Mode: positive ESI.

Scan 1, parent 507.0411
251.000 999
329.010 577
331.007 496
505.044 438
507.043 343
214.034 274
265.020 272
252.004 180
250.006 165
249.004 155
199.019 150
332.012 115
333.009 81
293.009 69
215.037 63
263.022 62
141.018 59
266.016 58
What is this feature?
Mass differences fit C6H8O6 to 331.007. By mass alone: 141.018 C6H5O4+. Eluted at 4.8 min.

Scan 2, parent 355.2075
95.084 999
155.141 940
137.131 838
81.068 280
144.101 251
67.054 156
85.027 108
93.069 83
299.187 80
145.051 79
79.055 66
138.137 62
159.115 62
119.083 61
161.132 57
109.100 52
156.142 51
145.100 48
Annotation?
By mass alone: 161.132 C12H17+, 159.115 C12H15+, 144.101 C7H14NO2+, 137.131 C10H17+, 109.100 C8H13+, 95.084 C7H11+, 93.069 C7H9+, 85.027 C4H5O2+, 81.068 C6H9+, 67.054 C5H7+. Eluted at 4.6 min.

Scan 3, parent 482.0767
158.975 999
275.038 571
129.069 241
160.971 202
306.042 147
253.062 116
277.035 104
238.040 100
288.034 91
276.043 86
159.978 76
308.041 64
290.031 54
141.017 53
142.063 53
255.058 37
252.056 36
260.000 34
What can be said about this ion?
Tentative composition C22H22Cl2NO7+. Eluted at 5.2 min.
Structure candidates for C22H21Cl2NO7 [M+H]+, most likely first: O=C(O)C1OC(ON=C2CCC(c3ccc(Cl)c(Cl)c3)c3ccccc32)C(O)C(O)C1O (in silico), p=15%; something else, p=85%
Peaks: 129.069: C10H9+; 141.017: C6H5O4+; 142.063: C10H8N+; 158.975: C7H5Cl2+; 238.040: C15H9ClN+; 275.038: C13H9NO6+•; 277.035: C12H15Cl2O3+; 290.031: C12H14Cl2NO3+ (C10H8O4 lost); 306.042: C16H14Cl2NO+ (C6H8O6 lost); 308.041: C12H16Cl2NO4+ (C10H6O3 lost)

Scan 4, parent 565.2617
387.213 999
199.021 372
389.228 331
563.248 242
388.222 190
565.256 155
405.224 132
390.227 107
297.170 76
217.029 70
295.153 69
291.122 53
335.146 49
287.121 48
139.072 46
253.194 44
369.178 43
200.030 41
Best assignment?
Tentative composition C27H42NaO11+. Eluted at 4.0 min.
Structure candidates for C27H42O11 [M+Na]+, most likely first: Cortolone-3-glucuronide, CC12CC(OC3OC(C(=O)O)C(O)C(O)C3O)CCC1CCC1C2C(=O)CC2(C)C1CCC2(O)C(O)CO, p=46%; CC12CCC(O)CC1CCC1C2C(O)CC2(C)C1CCC2(O)C(=O)COC1OC(C(=O)O)C(O)C(O)C1O, p=6%; CC12CCC(OC3OC(C(=O)O)C(O)C(O)C3O)CC1CCC1C2C(O)CC2(C)C1CCC2(O)C(=O)CO, p=4%; something else, p=44%
Peaks: 139.072: C6H12NaO2+; 199.021: C8H7O6+; 217.029: C6H10NaO7+; 287.121: C15H20NaO4+; 335.146: C18H23O6+; 388.222: C23H32O5+•; 405.224: C23H33O6+ (C4H9NaO5 lost); 565.256: C27H42NaO11+ precursor

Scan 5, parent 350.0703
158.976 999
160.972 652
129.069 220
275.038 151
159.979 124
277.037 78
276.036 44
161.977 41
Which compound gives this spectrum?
Mass differences fit C2H5NO2 to 275.038. By mass alone: 129.069 C10H9+. Eluted at 5.4 min.

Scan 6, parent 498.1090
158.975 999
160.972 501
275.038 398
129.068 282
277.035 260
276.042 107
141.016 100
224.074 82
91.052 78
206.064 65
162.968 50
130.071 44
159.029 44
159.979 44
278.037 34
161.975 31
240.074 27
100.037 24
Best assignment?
Tentative composition C23H26Cl2NO7+. Eluted at 5.4 min.
Peaks: 129.068: C10H9+; 141.016: C6H5O4+; 158.975: C7H5Cl2+; 206.064: C7H12NO6+; 224.074: C7H14NO7+; 275.038: C16H13Cl2+; 277.035: C12H15Cl2O3+

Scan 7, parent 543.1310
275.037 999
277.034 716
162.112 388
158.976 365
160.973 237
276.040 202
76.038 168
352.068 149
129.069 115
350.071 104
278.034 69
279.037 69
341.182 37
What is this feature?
By mass alone: 129.069 C10H9+, 76.038 C2H6NO2+. Ranked ion formulas (unconfirmed): C17H28N4O14P+ (score 0.12, explains 100%). Eluted at 5.4 min.

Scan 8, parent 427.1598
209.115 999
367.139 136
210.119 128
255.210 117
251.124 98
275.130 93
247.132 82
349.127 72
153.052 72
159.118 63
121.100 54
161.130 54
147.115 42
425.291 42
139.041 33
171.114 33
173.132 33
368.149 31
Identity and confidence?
Tentative composition C20H27O10+. This ion alone may not settle the call. Eluted at 4.7 min.
Peaks: 121.100: C9H13+; 147.115: C11H15+; 153.052: C8H9O3+; 161.130: C12H17+; 209.115: C12H17O3+; 251.124: C14H19O4+ (C6H8O6 lost)

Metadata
Species: Homo sapiens
MS platform: maXis
Treatment: storage in fridge for 24 hours
Material: urine
Title: Urine Storage Study 5.16.22
Keywords: Human, Urine, Metabolomics, Storage Study
Repository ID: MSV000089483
